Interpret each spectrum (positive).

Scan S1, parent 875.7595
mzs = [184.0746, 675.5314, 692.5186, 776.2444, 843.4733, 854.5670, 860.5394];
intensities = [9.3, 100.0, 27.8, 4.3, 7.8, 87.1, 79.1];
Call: A weak lead: PC O-42:1, C50H100NO7P, [M+NH4]+. Some main peaks are unassigned, so the spectrum may be mixed. Retention 330 s.

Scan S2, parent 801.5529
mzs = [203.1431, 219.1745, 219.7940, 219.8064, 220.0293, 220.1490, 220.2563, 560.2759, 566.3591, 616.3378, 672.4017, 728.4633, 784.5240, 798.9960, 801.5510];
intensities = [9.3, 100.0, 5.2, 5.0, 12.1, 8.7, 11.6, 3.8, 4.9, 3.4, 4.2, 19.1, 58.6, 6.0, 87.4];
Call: Tentatively Irganox 3114, CC(C)(C)c1cc(Cn2c(=O)n(Cc3cc(C(C)(C)C)c(O)c(C(C)(C)C)c3)c(=O)n(Cc3cc(C(C)(C)C)c(O)c(C(C)(C)C)c3)c2=O)cc(C(C)(C)C)c1O (C48H69N3O6, [M+NH4]+). Likely class: Benzene and substituted derivatives. Confidence 0.66. Retention 335 s.
Peaks:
203.1431 C14H19O+
219.1745 C15H23O+
566.3591 C33H48N3O5+
672.4017 C40H54N3O6+
728.4633 C44H62N3O6+ (C4H11N lost)
784.5240 C48H70N3O6+ (NH3 lost)
801.5510 C48H73N4O6+ (precursor)
Ranked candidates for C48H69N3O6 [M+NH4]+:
66% Irganox 3114, CC(C)(C)c1cc(Cn2c(=O)n(Cc3cc(C(C)(C)C)c(O)c(C(C)(C)C)c3)c(=O)n(Cc3cc(C(C)(C)C)c(O)c(C(C)(C)C)c3)c2=O)cc(C(C)(C)C)c1O
34% something else

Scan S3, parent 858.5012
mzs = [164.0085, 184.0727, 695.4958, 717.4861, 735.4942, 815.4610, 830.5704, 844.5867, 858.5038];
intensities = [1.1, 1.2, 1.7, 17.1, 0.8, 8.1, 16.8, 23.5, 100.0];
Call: Best ion formula, uncertain: C49H74NNaO8P+. Retention 339 s.

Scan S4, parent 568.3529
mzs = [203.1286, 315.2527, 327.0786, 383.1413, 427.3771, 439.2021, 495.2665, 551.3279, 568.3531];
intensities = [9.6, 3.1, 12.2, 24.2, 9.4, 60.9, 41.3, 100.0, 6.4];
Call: C34H51NO4P+; most likely C34H47O4P as [M+NH4]+. No structure assigned. Confidence 0.90. Retention 338 s.
Peaks:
327.0786 C18H16O4P+
383.1413 C22H24O4P+
439.2021 C26H32O4P+
495.2665 C30H40O4P+ (C4H11N lost)
551.3279 C34H48O4P+ (NH3 lost)
568.3531 C34H51NO4P+ (precursor)
Ranked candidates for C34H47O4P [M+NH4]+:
22% bis(2,4-ditert-butylphenyl) phenyl phosphate, CC(C)(C)c1ccc(OP(=O)(Oc2ccccc2)Oc2ccc(C(C)(C)C)cc2C(C)(C)C)c(C(C)(C)C)c1
12% CC(C)(C)c1ccc(OP(=O)(Oc2ccc(C(C)(C)C)cc2)Oc2ccc(C(C)(C)C)cc2C(C)(C)C)cc1 (in silico)
66% something else

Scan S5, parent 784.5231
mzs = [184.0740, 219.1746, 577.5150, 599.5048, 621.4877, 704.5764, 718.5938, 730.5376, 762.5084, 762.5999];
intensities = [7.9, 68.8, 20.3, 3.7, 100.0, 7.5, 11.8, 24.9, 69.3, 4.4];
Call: Best ion formula, uncertain: C48H70N3O6+. This ion alone may not settle the call. Confidence 0.62. Retention 341 s.
Peaks:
219.1746 C15H23O+

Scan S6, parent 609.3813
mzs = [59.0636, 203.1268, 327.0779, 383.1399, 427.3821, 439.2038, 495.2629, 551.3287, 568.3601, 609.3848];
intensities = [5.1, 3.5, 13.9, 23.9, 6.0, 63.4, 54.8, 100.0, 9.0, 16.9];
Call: Best ion formula, uncertain: C36H54N2O4P+. This ion alone may not settle the call. Confidence 0.87. Retention 338 s.
Peaks:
383.1399 C22H24O4P+
439.2038 C26H32O4P+
551.3287 C34H48O4P+ (C2H6N2 lost)
568.3601 C34H51NO4P+ (C2H3N lost)
609.3848 C36H54N2O4P+ (precursor)

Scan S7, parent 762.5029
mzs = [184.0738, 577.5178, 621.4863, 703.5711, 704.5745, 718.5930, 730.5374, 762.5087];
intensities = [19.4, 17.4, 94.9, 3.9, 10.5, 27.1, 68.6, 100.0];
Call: The ion is C43H73NO8P+. Retention 341 s.

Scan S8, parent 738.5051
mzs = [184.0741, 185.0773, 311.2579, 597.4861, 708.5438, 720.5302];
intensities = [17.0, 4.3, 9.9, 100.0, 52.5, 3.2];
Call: The ion is C41H73NO8P+. Retention 348 s.

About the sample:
Source: Mus musculus
Material: retinal tissue
Method: QTOF positive mode
Time: 1 year old
Sex: male
Dataset: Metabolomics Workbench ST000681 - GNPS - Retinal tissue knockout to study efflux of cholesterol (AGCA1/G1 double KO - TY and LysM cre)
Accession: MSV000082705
